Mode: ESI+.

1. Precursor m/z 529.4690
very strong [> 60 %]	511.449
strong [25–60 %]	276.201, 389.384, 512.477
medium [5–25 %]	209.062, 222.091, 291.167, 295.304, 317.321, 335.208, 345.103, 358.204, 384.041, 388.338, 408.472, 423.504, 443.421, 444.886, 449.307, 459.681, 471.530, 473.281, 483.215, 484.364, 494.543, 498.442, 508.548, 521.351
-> Best ion formula, uncertain: C32H62N2NaO2+. Another ion of the same compound would help confirm this. Some main peaks are unassigned, so the spectrum may be mixed. Retention time: 1175 s.

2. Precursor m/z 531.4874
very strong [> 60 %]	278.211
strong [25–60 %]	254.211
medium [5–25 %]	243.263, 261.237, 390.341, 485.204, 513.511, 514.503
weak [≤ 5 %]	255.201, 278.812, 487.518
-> Best ion formula, uncertain: C34H63N2O2+. Retention time: 1171 s.
Assigned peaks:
- 254.211: C15H28NO2+
- 278.211: C17H28NO2+

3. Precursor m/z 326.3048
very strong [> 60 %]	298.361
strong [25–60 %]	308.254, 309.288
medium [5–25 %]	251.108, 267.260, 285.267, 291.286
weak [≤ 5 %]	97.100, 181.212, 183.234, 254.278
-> Best ion formula, uncertain: C20H40NO2+. Some main peaks are unassigned, so the spectrum may be mixed. Retention time: 1158 s.

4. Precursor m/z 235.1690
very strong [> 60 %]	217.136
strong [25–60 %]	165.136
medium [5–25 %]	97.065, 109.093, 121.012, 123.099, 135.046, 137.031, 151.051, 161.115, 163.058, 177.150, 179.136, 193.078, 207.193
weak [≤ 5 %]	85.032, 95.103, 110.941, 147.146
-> The ion is C15H23O2+. This scan alone may not settle the call. Some main peaks are unassigned, so the spectrum may be mixed. Retention time: 1130 s.

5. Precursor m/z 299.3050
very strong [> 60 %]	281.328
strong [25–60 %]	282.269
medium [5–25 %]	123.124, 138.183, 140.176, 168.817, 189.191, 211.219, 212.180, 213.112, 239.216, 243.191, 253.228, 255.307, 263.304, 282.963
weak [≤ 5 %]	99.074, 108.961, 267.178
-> Best ion formula, uncertain: C18H39N2O+. This scan alone may not settle the call. Some main peaks are unassigned, so the spectrum may be mixed. Retention time: 1177 s.

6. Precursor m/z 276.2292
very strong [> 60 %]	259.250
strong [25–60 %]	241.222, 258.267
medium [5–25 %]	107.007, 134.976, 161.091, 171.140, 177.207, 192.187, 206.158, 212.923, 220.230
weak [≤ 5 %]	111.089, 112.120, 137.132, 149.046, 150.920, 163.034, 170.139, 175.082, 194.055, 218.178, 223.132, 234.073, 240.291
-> The ion is C16H31NNaO+. Another ion of the same compound would help confirm this. Some main peaks are unassigned, so the spectrum may be mixed. Retention time: 1168 s.

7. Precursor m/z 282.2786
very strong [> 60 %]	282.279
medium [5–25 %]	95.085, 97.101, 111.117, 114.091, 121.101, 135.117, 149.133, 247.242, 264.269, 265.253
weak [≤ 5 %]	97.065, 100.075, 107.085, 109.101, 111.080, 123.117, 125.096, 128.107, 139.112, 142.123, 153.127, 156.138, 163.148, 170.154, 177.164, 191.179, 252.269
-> A weak lead: FA 18:1 amide, C18H35NO, [M+H]+. Retention time: 1171 s.
Assigned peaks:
- 95.085: C7H11+
- 97.065: C6H9O+
- 97.101: C7H13+
- 100.075: C5H10NO+
- 107.085: C8H11+
- 109.101: C8H13+
- 111.080: C7H11O+
- 111.117: C8H15+
- 114.091: C6H12NO+
- 121.101: C9H13+
- 123.117: C9H15+
- 125.096: C8H13O+
- 128.107: C7H14NO+
- 135.117: C10H15+
- 139.112: C9H15O+
- 142.123: C8H16NO+
- 149.133: C11H17+
- 153.127: C10H17O+
- 156.138: C9H18NO+
- 170.154: C10H20NO+
- 247.242: C18H31+
- 252.269: C17H34N+
- 264.269: C18H34N+
- 265.253: C18H33O+
- 282.279: C18H36NO+ precursor

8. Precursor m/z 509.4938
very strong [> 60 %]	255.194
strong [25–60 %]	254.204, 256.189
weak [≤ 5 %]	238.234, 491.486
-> Best ion formula, uncertain: C32H63N2O2+. The selected precursor is its M+2 isotope peak. Retention time: 1176 s.

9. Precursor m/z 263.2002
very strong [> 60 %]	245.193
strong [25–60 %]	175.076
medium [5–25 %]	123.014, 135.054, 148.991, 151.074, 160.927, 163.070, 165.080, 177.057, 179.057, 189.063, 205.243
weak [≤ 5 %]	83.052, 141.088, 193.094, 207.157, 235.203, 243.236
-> The ion is C17H27O2+. This scan alone may not settle the call. Some main peaks are unassigned, so the spectrum may be mixed. Retention time: 1140 s.

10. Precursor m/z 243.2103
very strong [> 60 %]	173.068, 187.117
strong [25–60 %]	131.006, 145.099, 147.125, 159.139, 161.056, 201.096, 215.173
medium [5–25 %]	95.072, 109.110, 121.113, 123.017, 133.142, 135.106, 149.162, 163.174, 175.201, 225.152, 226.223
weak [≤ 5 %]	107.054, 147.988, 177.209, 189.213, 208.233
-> The ion is C18H27+. This scan alone may not settle the call. Some main peaks are unassigned, so the spectrum may be mixed. Retention time: 1145 s.

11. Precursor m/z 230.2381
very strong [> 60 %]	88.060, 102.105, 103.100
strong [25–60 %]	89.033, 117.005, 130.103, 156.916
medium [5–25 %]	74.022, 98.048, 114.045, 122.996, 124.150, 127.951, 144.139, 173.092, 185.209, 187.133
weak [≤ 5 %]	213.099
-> No formula scored well. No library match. Retention time: 1132 s.

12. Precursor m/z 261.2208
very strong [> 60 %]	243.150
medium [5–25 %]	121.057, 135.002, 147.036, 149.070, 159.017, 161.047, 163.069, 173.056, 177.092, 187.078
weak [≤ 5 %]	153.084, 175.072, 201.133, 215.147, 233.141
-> Best ion formula, uncertain: C18H29O+. Another ion of the same compound would help confirm this. Some main peaks are unassigned, so the spectrum may be mixed. Retention time: 1124 s.

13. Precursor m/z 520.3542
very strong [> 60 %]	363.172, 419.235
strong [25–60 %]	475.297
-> Tentatively bis(2,4-ditert-butylphenyl) ethyl phosphate, CCOP(=O)(Oc1ccc(C(C)(C)C)cc1C(C)(C)C)Oc1ccc(C(C)(C)C)cc1C(C)(C)C (C30H47O4P, [M+NH4]+). This scan alone may not settle the call. Retention time: 1163 s.
Candidates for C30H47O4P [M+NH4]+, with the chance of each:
- 58% bis(2,4-ditert-butylphenyl) ethyl phosphate, CCOP(=O)(Oc1ccc(C(C)(C)C)cc1C(C)(C)C)Oc1ccc(C(C)(C)C)cc1C(C)(C)C
- 42% something else
Assigned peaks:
- 363.172: C20H28O4P+
- 419.235: C24H36O4P+
- 475.297: C28H44O4P+

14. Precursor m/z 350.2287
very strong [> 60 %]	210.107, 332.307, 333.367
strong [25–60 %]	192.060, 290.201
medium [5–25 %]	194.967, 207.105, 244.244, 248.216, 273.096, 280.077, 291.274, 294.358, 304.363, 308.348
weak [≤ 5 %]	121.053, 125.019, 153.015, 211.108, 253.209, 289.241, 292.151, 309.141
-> Best ion formula, uncertain: C18H33NNaO4+. This scan alone may not settle the call. Some main peaks are unassigned, so the spectrum may be mixed. Retention time: 1122 s.

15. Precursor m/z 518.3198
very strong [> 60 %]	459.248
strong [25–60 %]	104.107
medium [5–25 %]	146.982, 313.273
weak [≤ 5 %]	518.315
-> Probably LPC 16:0, C24H50NO7P, as [M+Na]+. Retention time: 1140 s.
Assigned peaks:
- 104.107: C5H14NO+
- 146.982: C2H5NaO4P+
- 313.273: C19H37O3+
- 459.248: C21H41NaO7P+
- 518.315: C24H50NNaO7P+ precursor

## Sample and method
Species: Homo sapiens
MS platform: LTQ Orbitrap Velos
Study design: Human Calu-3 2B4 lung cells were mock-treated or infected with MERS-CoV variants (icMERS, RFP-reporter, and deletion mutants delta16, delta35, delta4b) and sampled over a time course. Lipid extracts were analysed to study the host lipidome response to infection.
Treatment: MERS-CoV delta4b mutant infection
Material: Calu-3 2B4 cells
Method: lipidomics, positive mode
Time: 18 hours
Study: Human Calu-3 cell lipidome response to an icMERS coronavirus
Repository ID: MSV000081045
